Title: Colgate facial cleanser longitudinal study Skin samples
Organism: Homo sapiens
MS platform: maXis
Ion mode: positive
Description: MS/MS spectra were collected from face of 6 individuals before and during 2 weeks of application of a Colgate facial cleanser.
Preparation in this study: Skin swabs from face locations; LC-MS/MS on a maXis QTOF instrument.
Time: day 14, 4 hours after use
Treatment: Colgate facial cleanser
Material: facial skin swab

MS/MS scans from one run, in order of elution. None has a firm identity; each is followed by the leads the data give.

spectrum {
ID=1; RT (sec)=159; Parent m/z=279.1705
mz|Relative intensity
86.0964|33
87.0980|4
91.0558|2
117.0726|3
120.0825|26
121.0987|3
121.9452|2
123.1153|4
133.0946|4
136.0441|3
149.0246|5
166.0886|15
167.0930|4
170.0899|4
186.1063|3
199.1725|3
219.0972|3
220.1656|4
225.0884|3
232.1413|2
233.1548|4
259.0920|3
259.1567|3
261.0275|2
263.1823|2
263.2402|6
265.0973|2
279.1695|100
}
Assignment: C15H23N2O3+; most likely C15H22N2O3 as [M+H]+. No structure assigned.

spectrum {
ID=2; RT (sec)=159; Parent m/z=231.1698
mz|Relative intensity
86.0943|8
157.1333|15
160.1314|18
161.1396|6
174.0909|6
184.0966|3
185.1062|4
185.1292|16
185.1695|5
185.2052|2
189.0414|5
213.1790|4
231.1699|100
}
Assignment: Tentative composition C11H23N2O3+. This spectrum alone may not be enough to confirm it.

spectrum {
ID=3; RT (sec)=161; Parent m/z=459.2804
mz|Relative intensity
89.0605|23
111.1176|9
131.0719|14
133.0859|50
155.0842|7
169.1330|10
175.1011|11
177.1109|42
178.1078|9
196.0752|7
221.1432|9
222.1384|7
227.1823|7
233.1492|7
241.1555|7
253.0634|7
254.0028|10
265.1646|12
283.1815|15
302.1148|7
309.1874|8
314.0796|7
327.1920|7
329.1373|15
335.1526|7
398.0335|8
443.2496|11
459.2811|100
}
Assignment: Likely decaethylene glycol, OCCOCCOCCOCCOCCOCCOCCOCCOCCOCCO (C20H42O11, [M+H]+).

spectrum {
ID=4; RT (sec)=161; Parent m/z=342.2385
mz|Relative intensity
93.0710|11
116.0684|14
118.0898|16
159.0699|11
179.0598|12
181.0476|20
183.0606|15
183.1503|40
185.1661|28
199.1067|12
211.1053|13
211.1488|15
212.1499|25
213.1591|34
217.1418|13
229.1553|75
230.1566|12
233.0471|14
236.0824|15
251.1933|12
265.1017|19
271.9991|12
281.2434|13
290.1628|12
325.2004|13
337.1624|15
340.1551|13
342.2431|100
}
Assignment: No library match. Tentative formulas, best first: C17H32N3O4+ (51% of fragment height). Small ions: 93.0710 C7H9+.

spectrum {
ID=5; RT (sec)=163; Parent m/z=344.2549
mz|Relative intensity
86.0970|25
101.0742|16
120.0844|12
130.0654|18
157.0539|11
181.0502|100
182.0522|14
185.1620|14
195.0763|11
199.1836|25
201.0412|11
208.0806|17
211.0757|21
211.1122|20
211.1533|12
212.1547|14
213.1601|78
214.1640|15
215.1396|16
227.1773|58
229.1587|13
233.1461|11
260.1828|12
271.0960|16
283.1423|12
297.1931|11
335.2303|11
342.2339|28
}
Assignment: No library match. Formula: undetermined. Small ions: 130.0654 C9H8N+, 86.0970 C5H12N+. Often a marker: 130.0654 (indole methylene), 86.0970 (leucine or isoleucine immonium); isomers are possible.

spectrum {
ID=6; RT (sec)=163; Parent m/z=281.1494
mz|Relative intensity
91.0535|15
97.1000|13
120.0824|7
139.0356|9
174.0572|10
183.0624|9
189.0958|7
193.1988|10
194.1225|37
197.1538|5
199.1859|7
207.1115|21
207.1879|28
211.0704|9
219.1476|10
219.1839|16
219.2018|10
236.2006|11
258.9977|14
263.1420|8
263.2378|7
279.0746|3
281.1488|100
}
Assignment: Tentative composition C14H21N2O4+. This spectrum alone may not be enough to confirm it.

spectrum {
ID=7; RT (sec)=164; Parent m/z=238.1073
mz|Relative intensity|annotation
86.0951|2|
120.0837|20|
123.1154|2|
137.0587|2|
138.1056|2|
159.0826|2|
166.0858|21|C9H12NO2+ (loss of C3H4O2)
167.0876|2|
170.0604|2|
179.0063|3|
179.1009|2|
181.1618|2|
192.1024|100|C11H14NO2+ (loss of CH2O2)
193.1048|6|
194.1072|1|
204.0859|3|
219.0993|2|
219.1667|2|
220.0975|15|C12H14NO3+ (loss of H2O)
238.1087|54|precursor
}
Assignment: C12H16NO4+; most likely C12H15NO4 as [M+H]+. No structure assigned. Likely class: Carboxylic acids and derivatives. A better scan would help confirm this. (p = 0.92).
Ranked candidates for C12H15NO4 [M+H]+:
- 29% N-lactoyl-phenylalanine, CC(O)C(=O)NC(Cc1ccccc1)C(=O)O
- 5% 3-hydroxypropionyl phenylalanine, O=C(CCO)NC(Cc1ccccc1)C(=O)O
- 66% none of these

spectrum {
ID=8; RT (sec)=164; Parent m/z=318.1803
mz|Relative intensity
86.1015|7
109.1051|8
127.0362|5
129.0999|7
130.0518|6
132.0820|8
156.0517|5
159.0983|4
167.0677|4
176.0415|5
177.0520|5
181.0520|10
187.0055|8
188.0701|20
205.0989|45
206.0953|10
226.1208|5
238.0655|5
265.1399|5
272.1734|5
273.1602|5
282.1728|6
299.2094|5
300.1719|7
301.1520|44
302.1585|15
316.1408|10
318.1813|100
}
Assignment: C17H24N3O3+; most likely C17H23N3O3 as [M+H]+. No structure assigned.

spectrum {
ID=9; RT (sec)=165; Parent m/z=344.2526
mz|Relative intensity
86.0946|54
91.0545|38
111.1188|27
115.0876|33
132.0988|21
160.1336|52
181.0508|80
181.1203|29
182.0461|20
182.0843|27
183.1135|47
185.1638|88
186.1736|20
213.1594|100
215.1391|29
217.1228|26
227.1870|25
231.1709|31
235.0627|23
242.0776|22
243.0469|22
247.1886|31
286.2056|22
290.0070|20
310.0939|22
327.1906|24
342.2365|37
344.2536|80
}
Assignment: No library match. Formula: undetermined. Small ions: 115.0876 C5H11N2O+, 91.0545 C7H7+. Often a marker: 91.0545 (benzyl or tropylium); isomers are possible.

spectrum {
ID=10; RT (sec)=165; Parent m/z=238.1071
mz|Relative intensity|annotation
81.0636|1|
85.0629|1|
85.0994|1|
93.0700|1|
95.0848|2|
120.0813|32|C8H10N+
121.0834|1|
155.0401|2|
161.0907|1|
166.0852|19|C9H12NO2+ (loss of C3H4O2)
167.0939|1|
168.0758|1|
174.0898|1|
176.0782|2|
181.0902|1|
187.1261|2|
192.1024|100|C11H14NO2+ (loss of CH2O2)
193.1064|16|
205.0501|1|
210.0873|1|
219.1013|2|
220.0943|5|
221.1099|3|
238.1096|60|precursor
}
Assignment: [M+H]+ of C12H15NO4; best candidate, uncertain: N-lactoyl-phenylalanine, CC(O)C(=O)NC(Cc1ccccc1)C(=O)O. Likely class: Carboxylic acids and derivatives. (p = 0.61).
Ranked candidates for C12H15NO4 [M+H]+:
- 61% N-lactoyl-phenylalanine, CC(O)C(=O)NC(Cc1ccccc1)C(=O)O
- 7% 3-hydroxypropionyl phenylalanine, O=C(CCO)NC(Cc1ccccc1)C(=O)O
- 32% none of these

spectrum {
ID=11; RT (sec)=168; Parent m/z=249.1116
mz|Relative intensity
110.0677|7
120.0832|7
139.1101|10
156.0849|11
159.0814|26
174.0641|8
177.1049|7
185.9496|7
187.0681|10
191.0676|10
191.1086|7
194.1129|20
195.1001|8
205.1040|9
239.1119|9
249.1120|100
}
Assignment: Tentative composition C14H17O4+.

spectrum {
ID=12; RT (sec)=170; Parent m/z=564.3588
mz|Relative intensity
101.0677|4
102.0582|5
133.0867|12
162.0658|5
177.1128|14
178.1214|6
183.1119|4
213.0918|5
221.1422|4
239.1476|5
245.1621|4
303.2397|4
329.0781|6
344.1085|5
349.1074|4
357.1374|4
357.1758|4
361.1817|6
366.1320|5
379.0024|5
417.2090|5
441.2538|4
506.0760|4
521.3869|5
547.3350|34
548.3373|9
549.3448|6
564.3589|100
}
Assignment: Composition C24H54NO13+; not identified further. A better scan would help confirm this.

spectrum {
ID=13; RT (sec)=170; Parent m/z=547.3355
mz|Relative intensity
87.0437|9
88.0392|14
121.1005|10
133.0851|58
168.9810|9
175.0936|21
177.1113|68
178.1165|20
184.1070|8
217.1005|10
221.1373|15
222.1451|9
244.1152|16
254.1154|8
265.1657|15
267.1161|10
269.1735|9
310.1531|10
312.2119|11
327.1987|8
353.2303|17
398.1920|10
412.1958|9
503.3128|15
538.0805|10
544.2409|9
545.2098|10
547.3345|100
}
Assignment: Composition C24H51O13+; not identified further. A better scan would help confirm this.

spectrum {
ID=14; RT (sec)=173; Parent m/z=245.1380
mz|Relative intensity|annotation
125.0970|10|C8H13O+
133.1011|17|C10H13+
144.1080|15|
167.1187|13|
189.1108|16|C9H17O4+ (loss of C3H4O)
225.0357|3|
235.0661|6|
245.1388|100|precursor
}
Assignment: Tentative composition C12H21O5+. A better scan would help confirm this. (p = 0.79)

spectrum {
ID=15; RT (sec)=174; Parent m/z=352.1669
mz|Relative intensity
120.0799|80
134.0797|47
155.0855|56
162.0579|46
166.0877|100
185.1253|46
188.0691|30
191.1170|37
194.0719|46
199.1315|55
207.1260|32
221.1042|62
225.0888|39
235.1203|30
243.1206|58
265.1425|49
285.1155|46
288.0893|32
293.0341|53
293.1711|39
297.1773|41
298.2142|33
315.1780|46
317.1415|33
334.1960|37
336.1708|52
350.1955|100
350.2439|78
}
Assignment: Tentative composition C20H22N3O3+. A better scan would help confirm this.

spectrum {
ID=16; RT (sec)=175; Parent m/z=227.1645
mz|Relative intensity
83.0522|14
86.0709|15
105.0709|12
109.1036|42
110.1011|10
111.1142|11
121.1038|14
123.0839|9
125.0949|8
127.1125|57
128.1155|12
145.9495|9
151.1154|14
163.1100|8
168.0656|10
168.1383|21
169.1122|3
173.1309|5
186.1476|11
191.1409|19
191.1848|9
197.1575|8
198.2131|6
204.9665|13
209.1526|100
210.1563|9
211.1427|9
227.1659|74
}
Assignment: C13H23O3+; most likely C13H22O3 as [M+H]+. No structure assigned.

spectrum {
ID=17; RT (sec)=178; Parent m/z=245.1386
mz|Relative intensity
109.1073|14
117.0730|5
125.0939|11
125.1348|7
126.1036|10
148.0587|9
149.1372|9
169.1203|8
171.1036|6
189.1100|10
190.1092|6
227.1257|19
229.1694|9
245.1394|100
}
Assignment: Composition C12H21O5+; not identified further. A better scan would help confirm this.

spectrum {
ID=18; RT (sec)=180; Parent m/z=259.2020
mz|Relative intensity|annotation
101.0591|5|C5H9O2+
123.0836|4|
135.1231|6|
149.1292|3|C6H17N2O2+
157.1209|4|
160.1325|49|C8H18NO2+ (loss of C5H9NO)
161.1422|4|
165.1286|5|C11H17O+ (loss of C2H10N2O2)
177.1276|4|C12H17O+ (loss of CH10N2O2)
184.1507|2|
185.1131|3|
185.1657|4|C10H21N2O+ (loss of C3H6O2)
186.1208|4|
195.1293|4|
196.1354|4|
213.1641|7|
242.1437|16|
242.1782|3|
243.1329|6|
243.1960|4|
259.2014|100|precursor
}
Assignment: C13H27N2O3+; most likely C13H26N2O3 as [M+H]+. No structure assigned. Likely class: Carboxylic acids and derivatives. A better scan would help confirm this. (p = 0.89)

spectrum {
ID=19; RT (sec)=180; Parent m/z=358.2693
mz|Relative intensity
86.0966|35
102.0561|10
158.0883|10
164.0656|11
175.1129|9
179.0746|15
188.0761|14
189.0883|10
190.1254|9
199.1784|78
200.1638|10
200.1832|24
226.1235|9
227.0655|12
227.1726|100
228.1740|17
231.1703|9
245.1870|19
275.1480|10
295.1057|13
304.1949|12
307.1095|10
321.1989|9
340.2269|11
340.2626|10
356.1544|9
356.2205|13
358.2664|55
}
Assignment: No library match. Formula: undetermined. Small ions: 102.0561 C4H8NO2+, 86.0966 C5H12N+. Often a marker: 86.0966 (leucine or isoleucine immonium); isomers are possible.
